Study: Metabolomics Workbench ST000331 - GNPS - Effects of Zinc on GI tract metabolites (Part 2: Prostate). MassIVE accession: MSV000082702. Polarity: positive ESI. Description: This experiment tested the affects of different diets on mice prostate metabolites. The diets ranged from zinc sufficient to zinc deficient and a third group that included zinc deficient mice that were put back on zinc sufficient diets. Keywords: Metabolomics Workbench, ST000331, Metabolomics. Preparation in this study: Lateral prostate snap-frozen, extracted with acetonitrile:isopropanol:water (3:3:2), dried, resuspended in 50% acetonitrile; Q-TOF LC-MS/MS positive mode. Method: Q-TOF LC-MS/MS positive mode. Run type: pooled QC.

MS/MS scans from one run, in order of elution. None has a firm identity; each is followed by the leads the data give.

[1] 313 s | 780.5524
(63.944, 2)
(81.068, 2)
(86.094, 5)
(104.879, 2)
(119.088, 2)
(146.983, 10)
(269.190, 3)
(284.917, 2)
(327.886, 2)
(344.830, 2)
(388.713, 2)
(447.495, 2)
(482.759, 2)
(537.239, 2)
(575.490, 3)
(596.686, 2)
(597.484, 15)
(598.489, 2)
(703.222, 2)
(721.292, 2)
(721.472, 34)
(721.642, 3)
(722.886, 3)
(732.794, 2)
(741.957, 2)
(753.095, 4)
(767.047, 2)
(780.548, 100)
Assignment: Ion formula probably C42H80NNaO8P+.

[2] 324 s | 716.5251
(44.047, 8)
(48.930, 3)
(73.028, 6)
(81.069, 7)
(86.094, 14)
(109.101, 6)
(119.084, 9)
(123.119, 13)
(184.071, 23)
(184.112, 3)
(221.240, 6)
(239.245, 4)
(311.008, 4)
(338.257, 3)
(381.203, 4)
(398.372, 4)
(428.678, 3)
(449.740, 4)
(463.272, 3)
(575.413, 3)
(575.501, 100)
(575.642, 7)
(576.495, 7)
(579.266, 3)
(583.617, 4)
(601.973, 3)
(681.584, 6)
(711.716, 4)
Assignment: Composition C39H75NO8P+; not identified further.

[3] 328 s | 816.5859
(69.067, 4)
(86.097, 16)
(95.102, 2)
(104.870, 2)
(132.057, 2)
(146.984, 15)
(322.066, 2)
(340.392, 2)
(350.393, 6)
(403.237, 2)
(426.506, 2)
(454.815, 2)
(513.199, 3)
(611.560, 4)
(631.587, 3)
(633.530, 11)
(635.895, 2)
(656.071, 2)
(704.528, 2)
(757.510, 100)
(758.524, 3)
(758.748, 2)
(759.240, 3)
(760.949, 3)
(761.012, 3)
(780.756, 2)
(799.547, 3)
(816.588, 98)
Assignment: Losses from the precursor: C3H9N to 757.510. Formula: undetermined. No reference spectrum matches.

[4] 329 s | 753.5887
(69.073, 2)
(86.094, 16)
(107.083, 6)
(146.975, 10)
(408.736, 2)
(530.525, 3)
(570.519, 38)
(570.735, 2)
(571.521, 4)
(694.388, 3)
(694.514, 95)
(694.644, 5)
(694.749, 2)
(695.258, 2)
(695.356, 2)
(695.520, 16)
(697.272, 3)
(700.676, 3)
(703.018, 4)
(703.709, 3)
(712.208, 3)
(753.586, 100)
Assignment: Probably SM 36:1;O2, C41H83N2O6P, as [M+Na]+.
Peak formulas, by exact mass: 753.586: precursor; 694.514: C38H74NNaO6P+ (C3H9N lost)

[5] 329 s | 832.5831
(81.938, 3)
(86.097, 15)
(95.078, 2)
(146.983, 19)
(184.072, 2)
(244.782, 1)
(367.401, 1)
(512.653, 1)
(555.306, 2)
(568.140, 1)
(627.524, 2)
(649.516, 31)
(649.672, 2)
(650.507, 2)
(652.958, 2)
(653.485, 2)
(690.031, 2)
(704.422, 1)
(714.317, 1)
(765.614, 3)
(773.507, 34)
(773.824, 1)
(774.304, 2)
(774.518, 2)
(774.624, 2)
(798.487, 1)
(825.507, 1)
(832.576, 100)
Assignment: Losses from the precursor: C3H9N to 773.507. Formula: undetermined. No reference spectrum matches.

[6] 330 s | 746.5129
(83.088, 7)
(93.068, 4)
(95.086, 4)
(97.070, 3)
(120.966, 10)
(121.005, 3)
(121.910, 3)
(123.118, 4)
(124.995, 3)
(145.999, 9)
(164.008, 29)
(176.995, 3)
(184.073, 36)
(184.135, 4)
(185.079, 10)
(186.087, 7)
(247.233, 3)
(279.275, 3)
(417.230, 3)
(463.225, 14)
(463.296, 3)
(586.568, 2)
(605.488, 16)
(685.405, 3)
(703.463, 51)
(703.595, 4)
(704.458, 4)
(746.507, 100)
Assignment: Ion formula probably C41H74NNaO7P+. Another ion of the same compound would help confirm this.

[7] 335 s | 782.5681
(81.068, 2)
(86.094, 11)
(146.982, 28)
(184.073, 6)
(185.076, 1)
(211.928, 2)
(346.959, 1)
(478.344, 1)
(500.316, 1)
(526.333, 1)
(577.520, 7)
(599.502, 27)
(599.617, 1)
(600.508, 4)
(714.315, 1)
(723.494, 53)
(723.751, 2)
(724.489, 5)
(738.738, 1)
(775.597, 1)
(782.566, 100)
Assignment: Probably PC 34:1, C42H82NO8P, as [M+Na]+.
Peak formulas, by exact mass: 782.566: precursor; 724.489: C38H72NNaO8P+ (C4H10 lost); 723.494: C39H73NaO8P+ (C3H9N lost); 600.508: C33H72NNaO4P+; 599.502: C37H68NaO4+; 577.520: C37H69O4+; 146.982: C2H5NaO4P+

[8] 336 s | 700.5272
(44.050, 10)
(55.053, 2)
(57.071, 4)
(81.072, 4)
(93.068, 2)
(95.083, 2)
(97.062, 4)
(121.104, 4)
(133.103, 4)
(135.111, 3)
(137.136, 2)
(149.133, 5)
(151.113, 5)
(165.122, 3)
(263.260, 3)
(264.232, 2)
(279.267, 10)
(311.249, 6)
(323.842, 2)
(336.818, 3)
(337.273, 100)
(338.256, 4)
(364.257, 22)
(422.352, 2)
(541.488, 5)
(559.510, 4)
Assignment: Formula: undetermined. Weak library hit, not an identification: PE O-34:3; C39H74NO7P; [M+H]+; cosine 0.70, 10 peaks.

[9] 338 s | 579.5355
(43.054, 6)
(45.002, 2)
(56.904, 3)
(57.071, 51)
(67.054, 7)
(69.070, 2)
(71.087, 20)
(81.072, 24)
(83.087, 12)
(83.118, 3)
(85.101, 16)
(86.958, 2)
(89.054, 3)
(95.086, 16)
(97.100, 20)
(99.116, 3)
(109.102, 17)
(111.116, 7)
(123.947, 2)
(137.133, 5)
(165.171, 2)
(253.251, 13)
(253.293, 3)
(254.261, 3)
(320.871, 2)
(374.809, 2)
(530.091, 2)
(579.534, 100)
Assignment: Formula: undetermined. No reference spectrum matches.

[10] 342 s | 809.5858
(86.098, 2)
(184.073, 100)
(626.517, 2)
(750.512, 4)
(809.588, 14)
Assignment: Ion formula probably C44H84NNaO8P+. The selected precursor is its M+1 isotope peak.

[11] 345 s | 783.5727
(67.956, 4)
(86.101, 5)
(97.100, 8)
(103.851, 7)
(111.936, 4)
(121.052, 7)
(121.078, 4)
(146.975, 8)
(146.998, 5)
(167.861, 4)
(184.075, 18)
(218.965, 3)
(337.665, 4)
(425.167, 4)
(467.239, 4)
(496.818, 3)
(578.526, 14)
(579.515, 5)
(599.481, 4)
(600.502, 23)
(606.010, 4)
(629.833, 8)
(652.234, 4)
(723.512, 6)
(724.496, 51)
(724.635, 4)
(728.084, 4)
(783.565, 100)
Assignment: Ion formula probably C42H82NNaO8P+. The selected precursor is its M+1 isotope peak.

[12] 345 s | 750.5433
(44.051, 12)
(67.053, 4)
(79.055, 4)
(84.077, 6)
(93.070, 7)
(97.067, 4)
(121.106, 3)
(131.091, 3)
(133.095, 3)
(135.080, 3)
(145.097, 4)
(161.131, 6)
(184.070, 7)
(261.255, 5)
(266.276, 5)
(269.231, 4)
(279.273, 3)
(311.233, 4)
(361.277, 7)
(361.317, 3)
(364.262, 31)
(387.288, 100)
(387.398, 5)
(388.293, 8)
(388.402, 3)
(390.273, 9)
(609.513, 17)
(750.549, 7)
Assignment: Ion formula probably C43H77NO7P+.

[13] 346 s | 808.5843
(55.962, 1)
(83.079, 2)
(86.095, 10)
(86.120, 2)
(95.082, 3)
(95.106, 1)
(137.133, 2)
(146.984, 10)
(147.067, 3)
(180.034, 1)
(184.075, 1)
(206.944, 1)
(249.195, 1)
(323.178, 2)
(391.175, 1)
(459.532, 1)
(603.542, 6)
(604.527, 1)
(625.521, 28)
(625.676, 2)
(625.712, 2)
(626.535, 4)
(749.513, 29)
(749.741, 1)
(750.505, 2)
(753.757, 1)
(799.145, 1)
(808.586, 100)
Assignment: Ion formula probably C44H84NNaO8P+.

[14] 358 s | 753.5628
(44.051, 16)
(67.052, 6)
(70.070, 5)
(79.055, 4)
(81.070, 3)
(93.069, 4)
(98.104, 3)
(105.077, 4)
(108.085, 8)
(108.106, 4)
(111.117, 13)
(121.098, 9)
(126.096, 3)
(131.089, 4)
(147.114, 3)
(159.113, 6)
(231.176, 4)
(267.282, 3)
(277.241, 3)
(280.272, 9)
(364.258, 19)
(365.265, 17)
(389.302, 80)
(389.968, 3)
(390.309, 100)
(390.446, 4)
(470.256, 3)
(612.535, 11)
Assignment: Formula: undetermined. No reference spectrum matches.

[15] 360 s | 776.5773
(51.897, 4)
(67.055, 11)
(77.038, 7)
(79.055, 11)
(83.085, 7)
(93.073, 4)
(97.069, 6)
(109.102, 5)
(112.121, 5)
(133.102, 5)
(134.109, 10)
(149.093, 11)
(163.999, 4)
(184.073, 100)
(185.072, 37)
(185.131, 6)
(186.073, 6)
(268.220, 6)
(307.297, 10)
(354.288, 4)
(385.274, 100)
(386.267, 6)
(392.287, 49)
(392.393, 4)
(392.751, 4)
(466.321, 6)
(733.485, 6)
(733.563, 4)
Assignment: Formula: undetermined. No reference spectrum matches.
